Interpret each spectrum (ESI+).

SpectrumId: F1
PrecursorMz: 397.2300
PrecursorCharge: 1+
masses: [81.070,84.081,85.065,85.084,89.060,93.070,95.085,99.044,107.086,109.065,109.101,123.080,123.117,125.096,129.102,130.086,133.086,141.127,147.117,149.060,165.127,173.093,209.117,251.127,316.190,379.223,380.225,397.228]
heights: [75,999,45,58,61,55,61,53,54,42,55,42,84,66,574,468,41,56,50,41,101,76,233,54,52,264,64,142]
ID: Likely formula C20H32N2O6 ([M+H]+, ion C20H33N2O6+). Confidence 0.88. Elutes at 167 s.
Peak formulas, by exact mass: 379.223 C20H31N2O5+ | 316.190 C19H26NO3+ | 251.127 C14H19O4+ | 209.117 C12H17O3+ | 173.093 C7H13N2O3+ | 165.127 C11H17O+ | 149.060 C9H9O2+ | 147.117 C11H15+ | 141.127 C9H17O+ | 133.086 C6H13O3+ | 130.086 C6H12NO2+ | 129.102 C6H13N2O+ | 125.096 C8H13O+ | 123.117 C9H15+ | 123.080 C8H11O+ | 109.101 C8H13+ | 109.065 C7H9O+ | 107.086 C8H11+ | 99.044 C5H7O2+ | 95.085 C7H11+ | 93.070 C7H9+ | 89.060 C4H9O2+ | 85.065 C5H9O+ | 84.081 C5H10N+ | 81.070 C6H9+

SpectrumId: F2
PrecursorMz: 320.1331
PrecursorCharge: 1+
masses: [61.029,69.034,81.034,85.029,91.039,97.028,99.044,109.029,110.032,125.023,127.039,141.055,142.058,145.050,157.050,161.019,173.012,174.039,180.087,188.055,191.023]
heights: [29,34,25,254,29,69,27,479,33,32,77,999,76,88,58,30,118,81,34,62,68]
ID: Likely formula C13H18O8 ([M+NH4]+, ion C13H22NO8+). A better scan would help confirm this. Confidence 0.83. Elutes at 29 s.
Structure candidates for C13H18O8 [M+NH4]+, most likely first: Methoxybenzenediol + O-Hex, COc1cc(O)ccc1OC1OC(CO)C(O)C(O)C1O 21% | COc1cc(O)cc(OC2OC(CO)C(O)C(O)C2O)c1 11% | Tachioside, COc1cc(OC2OC(CO)C(O)C(O)C2O)ccc1O 10% | COc1ccc(O)c(OC2OC(CO)C(O)C(O)C2O)c1 5% | COc1c(O)cccc1OC1OC(CO)C(O)C(O)C1O 5% | none of these 48%
Peak formulas, by exact mass: 188.055 C7H10NO5+ | 174.039 C6H8NO5+ | 157.050 C7H9O4+ | 145.050 C6H9O4+ | 141.055 C7H9O3+ | 127.039 C6H7O3+ | 109.029 C6H5O2+ | 97.028 C5H5O2+ | 85.029 C4H5O2+

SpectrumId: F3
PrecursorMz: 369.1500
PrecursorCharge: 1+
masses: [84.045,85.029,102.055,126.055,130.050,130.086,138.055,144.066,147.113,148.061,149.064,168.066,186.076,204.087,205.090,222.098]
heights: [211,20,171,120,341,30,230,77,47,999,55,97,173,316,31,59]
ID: Best ion formula, uncertain: C13H25N2O10+. Confidence 0.50. Elutes at 19 s.
Peak formulas, by exact mass: 222.098 C8H16NO6+ | 204.087 C8H14NO5+ | 186.076 C8H12NO4+ | 168.066 C8H10NO3+ | 148.061 C5H10NO4+ | 147.113 C6H15N2O2+ | 144.066 C6H10NO3+ | 138.055 C7H8NO2+ | 130.050 C5H8NO3+ | 126.055 C6H8NO2+ | 102.055 C4H8NO2+ | 84.045 C4H6NO+

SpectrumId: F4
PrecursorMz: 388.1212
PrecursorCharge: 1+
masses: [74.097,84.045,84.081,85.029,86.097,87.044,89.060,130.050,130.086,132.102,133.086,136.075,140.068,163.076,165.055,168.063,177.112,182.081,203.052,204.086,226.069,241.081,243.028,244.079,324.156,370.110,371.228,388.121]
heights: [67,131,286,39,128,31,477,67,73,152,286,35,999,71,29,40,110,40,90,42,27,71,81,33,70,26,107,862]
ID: Fragments with one fitting formula: 130.050 C5H8NO3+, 89.060 C4H9O2+, 86.097 C5H12N+, 84.081 C5H10N+, 84.045 C4H6NO+, 74.097 C4H12N+. Often a marker: 89.060 (polyethylene glycol unit), 84.081 (lysine or pipecolate immonium); isomers are possible. Formula: undetermined. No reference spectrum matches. Elutes at 23 s.

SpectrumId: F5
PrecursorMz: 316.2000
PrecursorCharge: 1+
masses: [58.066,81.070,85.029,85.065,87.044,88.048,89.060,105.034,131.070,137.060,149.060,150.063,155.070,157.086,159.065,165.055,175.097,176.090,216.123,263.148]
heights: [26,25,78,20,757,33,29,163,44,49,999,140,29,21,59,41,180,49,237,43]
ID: Fragments with one fitting formula: 87.044 C4H7O2+, 85.029 C4H5O2+. Formula: undetermined. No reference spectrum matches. Elutes at 87 s.

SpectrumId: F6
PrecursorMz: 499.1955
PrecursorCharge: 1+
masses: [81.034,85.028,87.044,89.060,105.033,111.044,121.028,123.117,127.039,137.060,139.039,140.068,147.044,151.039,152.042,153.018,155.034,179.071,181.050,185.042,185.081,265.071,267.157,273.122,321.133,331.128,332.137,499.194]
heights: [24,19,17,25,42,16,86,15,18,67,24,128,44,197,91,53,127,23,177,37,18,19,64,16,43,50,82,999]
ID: Likely formula C25H32O9 ([M+Na]+, ion C25H32NaO9+). This ion alone may not settle the call. Confidence 0.79. Elutes at 121 s.
Peak formulas, by exact mass: 499.194 C25H32NaO9+ (precursor) | 332.137 C20H21NaO3+• | 267.157 C13H24NaO4+ | 265.071 C13H13O6+ | 185.081 C9H13O4+ | 185.042 C6H10NaO5+ | 181.050 C9H9O4+ | 179.071 C10H11O3+ | 155.034 C7H7O4+ | 153.018 C7H5O4+ | 151.039 C8H7O3+ | 147.044 C9H7O2+ | 139.039 C7H7O3+ | 137.060 C8H9O2+ | 127.039 C6H7O3+ | 123.117 C9H15+ | 121.028 C7H5O2+ | 111.044 C6H7O2+ | 105.033 C7H5O+ | 89.060 C4H9O2+ | 87.044 C4H7O2+ | 85.028 C4H5O2+ | 81.034 C5H5O+

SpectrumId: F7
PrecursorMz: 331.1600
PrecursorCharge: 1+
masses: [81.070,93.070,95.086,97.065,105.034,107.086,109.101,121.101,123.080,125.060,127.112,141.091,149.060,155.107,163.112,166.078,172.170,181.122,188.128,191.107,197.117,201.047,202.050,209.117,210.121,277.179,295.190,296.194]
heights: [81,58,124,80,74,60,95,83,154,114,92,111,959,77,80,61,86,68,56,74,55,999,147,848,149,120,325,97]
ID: [M+H]+ of C19H23ClN2O; best candidate, uncertain: 2-[4-[(4-chlorophenyl)-phenylmethyl]piperazin-1-yl]ethanol, OCCN1CCN(C(c2ccccc2)c2ccc(Cl)cc2)CC1. A better scan would help confirm this. Confidence 0.51. Elutes at 173 s.
Structure candidates for C19H23ClN2O [M+H]+, most likely first: 2-[4-[(4-chlorophenyl)-phenylmethyl]piperazin-1-yl]ethanol, OCCN1CCN(C(c2ccccc2)c2ccc(Cl)cc2)CC1 51% | none of these 49%
Peak formulas, by exact mass: 201.047 C13H10Cl+ | 163.112 C11H15O+ | 127.112 C8H15O+ | 123.080 C8H11O+ | 121.101 C9H13+ | 109.101 C8H13+ | 107.086 C8H11+ | 105.034 C7H5O+ | 97.065 C6H9O+ | 95.086 C7H11+ | 93.070 C7H9+ | 81.070 C6H9+

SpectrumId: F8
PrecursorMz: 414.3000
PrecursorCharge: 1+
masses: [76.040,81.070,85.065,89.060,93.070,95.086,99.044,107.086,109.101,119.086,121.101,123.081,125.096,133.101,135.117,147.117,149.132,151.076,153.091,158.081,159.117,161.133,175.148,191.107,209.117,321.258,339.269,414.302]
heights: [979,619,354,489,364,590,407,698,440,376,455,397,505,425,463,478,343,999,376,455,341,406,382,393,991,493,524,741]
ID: Likely Glycoursodeoxycholic acid, CC(CCC(=O)NCC(=O)O)C1CCC2C3C(O)CC4CC(O)CCC4(C)C3CCC12C or a close isomer (C26H43NO5, [M+H-2H2O]+). Class: Steroids and steroid derivatives. Confidence 0.76. Elutes at 163 s.
Structure candidates, most likely first: Glycoursodeoxycholic acid, CC(CCC(=O)NCC(=O)O)C1CCC2C3C(O)CC4CC(O)CCC4(C)C3CCC12C as [M+H-2H2O]+ 8% | CC(CCC(=O)NCC(=O)O)C1CCC2C3CC=C4CC(O)CCC4(C)C3CCC12C as [M+H-H2O]+ 7% | Glycohyodeoxycholic acid, CC(CCC(=O)NCC(=O)O)C1CCC2C3CC(O)C4CC(O)CCC4(C)C3CCC12C as [M+H-2H2O]+ 4% | none of these 81%
Peak formulas, by exact mass: 414.302 C26H40NO3+ (precursor) | 339.269 C24H35O+ | 321.258 C24H33+ | 209.117 C12H17O3+ | 191.107 C12H15O2+ | 175.148 C13H19+ | 161.133 C12H17+ | 159.117 C12H15+ | 158.081 C7H12NO3+ | 153.091 C9H13O2+ | 151.076 C9H11O2+ | 149.132 C11H17+ | 147.117 C11H15+ | 135.117 C10H15+ | 133.101 C10H13+ | 125.096 C8H13O+ | 123.081 C8H11O+ | 121.101 C9H13+ | 119.086 C9H11+ | 109.101 C8H13+ | 107.086 C8H11+ | 99.044 C5H7O2+ | 95.086 C7H11+ | 93.070 C7H9+ | 85.065 C5H9O+ | 81.070 C6H9+ | 76.040 C2H6NO2+

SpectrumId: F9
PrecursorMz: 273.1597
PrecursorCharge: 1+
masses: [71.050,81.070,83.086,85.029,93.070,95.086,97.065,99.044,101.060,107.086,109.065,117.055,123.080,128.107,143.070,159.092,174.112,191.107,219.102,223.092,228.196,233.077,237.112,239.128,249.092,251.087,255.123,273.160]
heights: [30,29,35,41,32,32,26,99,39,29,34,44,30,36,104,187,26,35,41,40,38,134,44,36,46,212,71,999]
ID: Fragments with one fitting formula: 107.086 C8H11+, 95.086 C7H11+, 93.070 C7H9+, 85.029 C4H5O2+, 83.086 C6H11+, 81.070 C6H9+. Formula: undetermined. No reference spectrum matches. Elutes at 139 s.

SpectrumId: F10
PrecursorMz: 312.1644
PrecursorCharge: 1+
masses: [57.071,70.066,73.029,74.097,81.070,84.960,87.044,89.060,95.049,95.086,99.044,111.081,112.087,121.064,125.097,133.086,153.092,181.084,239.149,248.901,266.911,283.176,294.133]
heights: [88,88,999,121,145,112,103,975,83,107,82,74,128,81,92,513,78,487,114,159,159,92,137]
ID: Fragments with one fitting formula: 125.097 C8H13O+, 111.081 C7H11O+, 95.086 C7H11+, 89.060 C4H9O2+, 87.044 C4H7O2+, 81.070 C6H9+, 74.097 C4H12N+, 73.029 C3H5O2+, 70.066 C4H8N+, 57.071 C4H9+. Often a marker: 89.060 (polyethylene glycol unit); isomers are possible. Candidate ion formulas, none certain: C12H26NO8+, score 0.22. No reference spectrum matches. Elutes at 70 s.

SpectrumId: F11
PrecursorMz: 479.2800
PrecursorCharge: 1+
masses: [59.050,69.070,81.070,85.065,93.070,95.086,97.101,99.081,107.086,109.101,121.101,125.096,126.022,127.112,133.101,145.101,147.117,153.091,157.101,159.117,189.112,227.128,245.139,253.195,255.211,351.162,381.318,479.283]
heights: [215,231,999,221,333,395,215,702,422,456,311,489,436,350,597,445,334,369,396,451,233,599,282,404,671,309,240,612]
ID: Best ion formula, uncertain: C27H43O5S+. Confidence 0.56. Elutes at 172 s.
Peak formulas, by exact mass: 479.283 C27H43O5S+ (precursor) | 381.318 C27H41O+ | 351.162 C19H27O4S+ | 255.211 C19H27+ | 253.195 C19H25+ | 245.139 C12H21O5+ | 227.128 C12H19O4+ | 189.112 C9H17O4+ | 159.117 C12H15+ | 157.101 C12H13+ | 153.091 C9H13O2+ | 147.117 C11H15+ | 145.101 C11H13+ | 133.101 C10H13+ | 127.112 C8H15O+ | 125.096 C8H13O+ | 121.101 C9H13+ | 109.101 C8H13+ | 107.086 C8H11+ | 99.081 C6H11O+ | 97.101 C7H13+ | 95.086 C7H11+ | 93.070 C7H9+ | 85.065 C5H9O+ | 81.070 C6H9+ | 69.070 C5H9+ | 59.050 C3H7O+

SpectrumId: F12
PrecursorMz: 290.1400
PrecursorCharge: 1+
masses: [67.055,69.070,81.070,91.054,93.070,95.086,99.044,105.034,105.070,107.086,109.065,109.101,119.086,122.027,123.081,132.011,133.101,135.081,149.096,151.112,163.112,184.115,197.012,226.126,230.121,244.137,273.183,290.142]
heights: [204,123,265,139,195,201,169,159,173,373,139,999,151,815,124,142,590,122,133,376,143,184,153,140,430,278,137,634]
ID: Likely formula C13H23NO4S ([M+H]+, ion C13H24NO4S+). Class: Carboxylic acids and derivatives. Confidence 0.87. Elutes at 147 s.
Peak formulas, by exact mass: 290.142 C13H24NO4S+ (precursor) | 244.137 C12H22NO2S+ | 230.121 C11H20NO2S+ | 226.126 C12H20NOS+ | 184.115 C10H18NS+ | 163.112 C11H15O+ | 151.112 C10H15O+ | 149.096 C10H13O+ | 135.081 C9H11O+ | 133.101 C10H13+ | 132.011 C4H6NO2S+ | 123.081 C8H11O+ | 122.027 C3H8NO2S+ | 119.086 C9H11+ | 109.101 C8H13+ | 109.065 C7H9O+ | 107.086 C8H11+ | 105.070 C8H9+ | 105.034 C7H5O+ | 99.044 C5H7O2+ | 95.086 C7H11+ | 93.070 C7H9+ | 91.054 C7H7+ | 81.070 C6H9+ | 69.070 C5H9+ | 67.055 C5H7+

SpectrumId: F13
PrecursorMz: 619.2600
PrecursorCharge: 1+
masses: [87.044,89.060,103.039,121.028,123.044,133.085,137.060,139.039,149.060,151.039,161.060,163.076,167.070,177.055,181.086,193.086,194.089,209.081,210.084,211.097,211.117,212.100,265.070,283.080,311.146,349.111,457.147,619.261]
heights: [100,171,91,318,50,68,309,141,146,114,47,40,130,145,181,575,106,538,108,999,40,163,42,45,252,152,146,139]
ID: Likely formula C26H44O15 ([M+Na]+, ion C26H44NaO15+). This ion alone may not settle the call. Confidence 0.89. Elutes at 124 s.
Peak formulas, by exact mass: 619.261 C26H44NaO15+ (precursor) | 311.146 C14H24NaO6+ | 211.117 C8H19O6+ | 211.097 C11H15O4+ | 209.081 C11H13O4+ | 193.086 C11H13O3+ | 181.086 C10H13O3+ | 177.055 C10H9O3+ | 167.070 C9H11O3+ | 161.060 C10H9O2+ | 151.039 C8H7O3+ | 149.060 C9H9O2+ | 139.039 C7H7O3+ | 137.060 C8H9O2+ | 133.085 C6H13O3+ | 123.044 C7H7O2+ | 121.028 C7H5O2+ | 103.039 C4H7O3+ | 89.060 C4H9O2+ | 87.044 C4H7O2+

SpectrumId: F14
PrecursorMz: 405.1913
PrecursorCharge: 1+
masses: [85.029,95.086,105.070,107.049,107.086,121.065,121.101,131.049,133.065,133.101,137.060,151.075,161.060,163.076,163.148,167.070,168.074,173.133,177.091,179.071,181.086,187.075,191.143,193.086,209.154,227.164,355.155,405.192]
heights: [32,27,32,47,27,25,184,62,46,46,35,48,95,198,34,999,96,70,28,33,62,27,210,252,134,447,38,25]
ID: Composition C22H29O7+; not identified further. A better scan would help confirm this. Confidence 0.93. Elutes at 125 s.
Peak formulas, by exact mass: 405.192 C22H29O7+ (precursor) | 227.164 C13H23O3+ | 209.154 C13H21O2+ | 193.086 C11H13O3+ | 191.143 C13H19O+ | 181.086 C10H13O3+ | 173.133 C13H17+ | 167.070 C9H11O3+ | 163.076 C10H11O2+ | 161.060 C10H9O2+ | 151.075 C9H11O2+ | 133.101 C10H13+ | 133.065 C9H9O+ | 131.049 C9H7O+ | 121.101 C9H13+ | 107.049 C7H7O+

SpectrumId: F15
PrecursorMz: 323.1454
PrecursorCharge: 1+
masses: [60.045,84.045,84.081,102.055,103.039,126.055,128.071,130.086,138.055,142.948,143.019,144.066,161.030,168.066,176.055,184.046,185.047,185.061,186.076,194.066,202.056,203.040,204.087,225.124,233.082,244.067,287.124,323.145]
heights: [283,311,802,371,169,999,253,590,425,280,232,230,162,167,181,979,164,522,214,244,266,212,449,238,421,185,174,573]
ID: Best ion formula, uncertain: C12H23N2O8+. This spectrum alone may not be enough to confirm it. Confidence 0.55. Elutes at 16 s.
Structure candidates for C12H22N2O8 [M+H]+, most likely first: 3-O-(N-acetyl-glucosaminyl)-threonine, CC(=O)NC1C(OC(C)C(N)C(=O)O)OC(CO)C(O)C1O 14% | none of these 86%
Peak formulas, by exact mass: 323.145 C12H23N2O8+ (precursor) | 287.124 C12H19N2O6+ | 225.124 C11H17N2O3+ | 204.087 C8H14NO5+ | 202.056 C4H12NO8+ | 194.066 C6H12NO6+ | 186.076 C8H12NO4+ | 184.046 C4H10NO7+ | 176.055 C6H10NO5+ | 168.066 C8H10NO3+ | 144.066 C6H10NO3+ | 143.019 C2H7O7+ | 138.055 C7H8NO2+ | 130.086 C6H12NO2+ | 128.071 C6H10NO2+ | 126.055 C6H8NO2+ | 103.039 C4H7O3+ | 102.055 C4H8NO2+ | 84.081 C5H10N+ | 84.045 C4H6NO+ | 60.045 C2H6NO+

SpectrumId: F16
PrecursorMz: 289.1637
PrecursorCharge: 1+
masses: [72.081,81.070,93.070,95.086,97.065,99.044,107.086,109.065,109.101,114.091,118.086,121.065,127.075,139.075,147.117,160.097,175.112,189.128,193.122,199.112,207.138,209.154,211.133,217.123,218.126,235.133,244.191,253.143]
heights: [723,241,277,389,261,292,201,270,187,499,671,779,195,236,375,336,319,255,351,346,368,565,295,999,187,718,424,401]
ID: Precursor loses 2 H2O to 253.143, 3 H2O to 235.133, C6H12O6 to 109.101. Fragments with one fitting formula: 147.117 C11H15+, 118.086 C5H12NO2+, 109.101 C8H13+, 107.086 C8H11+, 95.086 C7H11+, 93.070 C7H9+, 81.070 C6H9+, 72.081 C4H10N+. Formula: undetermined. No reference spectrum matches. Elutes at 124 s.

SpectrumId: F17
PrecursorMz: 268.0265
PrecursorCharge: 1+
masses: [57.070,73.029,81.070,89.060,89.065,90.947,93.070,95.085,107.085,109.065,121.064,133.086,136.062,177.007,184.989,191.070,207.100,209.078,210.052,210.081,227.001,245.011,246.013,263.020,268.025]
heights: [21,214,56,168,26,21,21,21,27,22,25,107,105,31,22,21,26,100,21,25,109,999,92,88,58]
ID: Fragments with one fitting formula: 73.029 C3H5O2+. Formula: undetermined. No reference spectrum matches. Elutes at 82 s.

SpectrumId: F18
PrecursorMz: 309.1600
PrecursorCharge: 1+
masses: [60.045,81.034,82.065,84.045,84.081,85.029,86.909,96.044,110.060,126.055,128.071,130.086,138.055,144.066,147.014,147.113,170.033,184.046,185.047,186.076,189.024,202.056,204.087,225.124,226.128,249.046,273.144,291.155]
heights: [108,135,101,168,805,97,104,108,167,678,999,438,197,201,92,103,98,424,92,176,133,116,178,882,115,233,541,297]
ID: Fragments with one fitting formula: 144.066 C6H10NO3+, 85.029 C4H5O2+, 84.081 C5H10N+, 84.045 C4H6NO+, 82.065 C5H8N+, 60.045 C2H6NO+. Often a marker: 84.081 (lysine or pipecolate immonium), 84.045 (glutamate or glutamine fragment); isomers are possible. Formula: undetermined. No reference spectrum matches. Elutes at 16 s.

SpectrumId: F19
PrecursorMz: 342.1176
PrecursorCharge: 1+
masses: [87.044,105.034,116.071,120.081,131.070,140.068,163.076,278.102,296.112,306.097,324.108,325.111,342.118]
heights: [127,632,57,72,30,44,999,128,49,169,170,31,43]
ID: Best ion formula, uncertain: C13H21NNaO8+. This ion alone may not settle the call. Confidence 0.73. Elutes at 35 s.
Peak formulas, by exact mass: 342.118 C13H21NNaO8+ (precursor) | 296.112 C12H19NNaO6+ | 278.102 C12H17NNaO5+ | 163.076 C10H11O2+ | 140.068 C5H11NNaO2+ | 120.081 C8H10N+ | 116.071 C5H10NO2+ | 105.034 C7H5O+ | 87.044 C4H7O2+

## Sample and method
Source: Homo sapiens
Acquired on: Q Exactive
Sample: extract: ethanol-water (9:1); time: day 0; method: C18 reverse phase, positive ESI, Q Exactive; material: feces
Keywords: SEED, untargeted metabolomics, fecal
